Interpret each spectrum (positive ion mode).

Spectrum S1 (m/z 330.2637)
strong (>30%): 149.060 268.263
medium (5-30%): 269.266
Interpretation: The ion is C18H36NO4+. RT 328 s.

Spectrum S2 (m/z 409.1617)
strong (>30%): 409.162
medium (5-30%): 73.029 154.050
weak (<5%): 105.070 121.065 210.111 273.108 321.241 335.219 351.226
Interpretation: The ion is C22H26NaO6+. This ion alone may not settle the call. RT 322 s.

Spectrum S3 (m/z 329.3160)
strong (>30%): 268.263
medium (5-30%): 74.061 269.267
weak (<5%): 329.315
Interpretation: Likely N,N-dimethyl-3-(tetradecanoylamino)propan-1-amine oxide, CCCCCCCCCCCCCC(=O)NCCC[N+](C)(C)[O-] or a close isomer (C19H40N2O2, [M+H]+). Class: Fatty Acyls. Estimated probability 0.72. RT 331 s.
Ranked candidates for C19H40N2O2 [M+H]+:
- N,N-dimethyl-3-(tetradecanoylamino)propan-1-amine oxide, CCCCCCCCCCCCCC(=O)NCCC[N+](C)(C)[O-] 0.72
- none of these 0.28

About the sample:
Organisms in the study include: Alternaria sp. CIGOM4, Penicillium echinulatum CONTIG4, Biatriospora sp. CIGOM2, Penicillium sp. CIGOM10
MS platform: Q Exactive Plus
Sample: material: fungal solid rice culture extract; extract: methanol-chloroform 1:1, defatted with hexane
Project: SELECTED DEEP SEA SEDIMENT FUNGI CIGOM 20211012
Repository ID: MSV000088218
